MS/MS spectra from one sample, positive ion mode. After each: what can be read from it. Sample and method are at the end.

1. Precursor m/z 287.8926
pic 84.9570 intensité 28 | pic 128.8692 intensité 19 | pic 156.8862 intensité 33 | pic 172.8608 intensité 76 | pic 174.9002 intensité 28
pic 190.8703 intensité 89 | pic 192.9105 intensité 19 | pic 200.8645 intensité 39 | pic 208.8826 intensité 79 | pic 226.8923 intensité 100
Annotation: Likely inorganic or metal-containing ion. Confidence 0.80. Observed at 740 s.

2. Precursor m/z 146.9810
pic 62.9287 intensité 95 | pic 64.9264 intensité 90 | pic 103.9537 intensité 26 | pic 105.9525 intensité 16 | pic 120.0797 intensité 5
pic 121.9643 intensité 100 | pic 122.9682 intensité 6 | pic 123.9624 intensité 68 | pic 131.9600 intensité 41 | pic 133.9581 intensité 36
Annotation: Likely inorganic or metal-containing ion. Confidence 0.80. Observed at 728 s.

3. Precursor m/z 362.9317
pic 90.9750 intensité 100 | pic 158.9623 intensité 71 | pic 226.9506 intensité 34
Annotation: Likely salt cluster ion: C2H9O10SNa6+. Confidence 0.97. Observed at 729 s.

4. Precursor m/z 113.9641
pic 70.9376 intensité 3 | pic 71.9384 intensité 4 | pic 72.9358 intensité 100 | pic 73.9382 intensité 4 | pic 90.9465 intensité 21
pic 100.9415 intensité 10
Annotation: Likely inorganic or metal-containing ion. Confidence 0.80. Observed at 736 s.

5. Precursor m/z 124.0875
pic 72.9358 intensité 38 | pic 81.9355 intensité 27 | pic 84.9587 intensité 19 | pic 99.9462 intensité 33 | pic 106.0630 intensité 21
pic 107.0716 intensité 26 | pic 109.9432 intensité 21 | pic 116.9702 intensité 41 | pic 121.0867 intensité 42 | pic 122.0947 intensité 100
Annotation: Tentative composition C6H10N3+. This scan alone may not settle the call. Much of the strong signal is not assigned to this ion. Observed at 733 s.

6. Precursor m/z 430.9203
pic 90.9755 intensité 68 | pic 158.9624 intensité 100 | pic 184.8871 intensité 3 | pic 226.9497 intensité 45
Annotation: Likely inorganic or metal-containing ion. Confidence 0.80. Observed at 728 s.

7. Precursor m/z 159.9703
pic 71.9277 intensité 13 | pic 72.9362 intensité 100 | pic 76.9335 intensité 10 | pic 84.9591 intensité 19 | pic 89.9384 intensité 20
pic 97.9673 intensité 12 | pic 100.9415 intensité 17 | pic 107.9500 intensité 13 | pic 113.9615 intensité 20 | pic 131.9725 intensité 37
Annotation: Likely inorganic or metal-containing ion. Confidence 0.80. Observed at 740 s.

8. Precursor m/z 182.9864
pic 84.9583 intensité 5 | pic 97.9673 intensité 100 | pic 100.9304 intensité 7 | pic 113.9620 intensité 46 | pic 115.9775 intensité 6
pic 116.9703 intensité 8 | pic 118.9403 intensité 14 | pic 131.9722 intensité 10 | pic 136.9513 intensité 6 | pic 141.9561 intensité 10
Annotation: Likely inorganic or metal-containing ion. Confidence 0.80. Observed at 740 s.

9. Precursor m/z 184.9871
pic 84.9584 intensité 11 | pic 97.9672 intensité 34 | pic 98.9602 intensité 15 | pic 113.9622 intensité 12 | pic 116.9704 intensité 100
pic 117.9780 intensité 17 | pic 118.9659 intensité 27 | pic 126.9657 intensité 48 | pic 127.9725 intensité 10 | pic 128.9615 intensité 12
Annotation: Likely inorganic or metal-containing ion. Confidence 0.80. Observed at 733 s.

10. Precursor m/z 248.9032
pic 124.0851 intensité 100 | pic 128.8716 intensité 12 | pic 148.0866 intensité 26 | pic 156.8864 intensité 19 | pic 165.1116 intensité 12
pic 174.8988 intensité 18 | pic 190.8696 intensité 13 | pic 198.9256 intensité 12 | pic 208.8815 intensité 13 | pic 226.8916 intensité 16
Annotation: Likely inorganic or metal-containing ion. Confidence 0.80. Observed at 738 s.

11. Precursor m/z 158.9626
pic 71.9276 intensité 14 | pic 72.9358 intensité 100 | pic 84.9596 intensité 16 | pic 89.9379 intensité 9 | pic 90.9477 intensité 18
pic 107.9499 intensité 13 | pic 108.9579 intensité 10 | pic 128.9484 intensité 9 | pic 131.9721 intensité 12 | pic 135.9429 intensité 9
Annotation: Likely inorganic or metal-containing ion. Confidence 0.80. Observed at 747 s.

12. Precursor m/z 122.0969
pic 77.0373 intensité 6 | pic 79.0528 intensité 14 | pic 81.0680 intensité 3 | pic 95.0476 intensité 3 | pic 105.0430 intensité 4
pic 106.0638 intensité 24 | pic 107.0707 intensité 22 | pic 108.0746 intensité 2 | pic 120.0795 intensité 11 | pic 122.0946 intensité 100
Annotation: Ion C8H12N+, likely [M+H]+ of C8H11N; structure open. Confidence 0.89. Observed at 729 s.
Annotated peaks: 122.0946 = C8H12N+ (precursor); 106.0638 = C7H8N+ (loss of CH4); 81.0680 = C6H9+ (loss of C2H3N); 79.0528 = C6H7+ (loss of C2H5N); 77.0373 = C6H5+ (loss of C2H7N)
Ranked candidates for C8H11N [M+H]+: 2,4,6-Trimethylpyridine, Cc1cc(C)nc(C)c1 (21%); 3,5-Xylidine, Cc1cc(C)cc(N)c1 (4%); 2,3-Xylidine, Cc1cccc(N)c1C (3%); 2,4-Dimethylaniline, Cc1ccc(N)c(C)c1 (3%); not listed (69%)

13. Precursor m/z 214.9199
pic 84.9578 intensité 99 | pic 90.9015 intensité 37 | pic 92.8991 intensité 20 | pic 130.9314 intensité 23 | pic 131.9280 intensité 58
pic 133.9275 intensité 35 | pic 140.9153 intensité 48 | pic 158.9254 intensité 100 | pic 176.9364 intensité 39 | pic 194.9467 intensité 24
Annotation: Likely inorganic or metal-containing ion. Confidence 0.80. Observed at 735 s.

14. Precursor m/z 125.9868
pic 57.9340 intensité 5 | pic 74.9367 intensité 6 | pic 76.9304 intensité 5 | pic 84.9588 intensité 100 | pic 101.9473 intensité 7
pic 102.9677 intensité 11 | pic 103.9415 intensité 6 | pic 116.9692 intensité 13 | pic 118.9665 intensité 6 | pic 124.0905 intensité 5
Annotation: Likely inorganic or metal-containing ion. This scan alone may not settle the call. Confidence 0.70. Observed at 734 s.

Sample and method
Organism or sample type: Mus musculus
Instrument: maXis
Genotype: TH-Cre
Material: feces
Time: before C21
Treatment: control virus (no DREADD) with C21
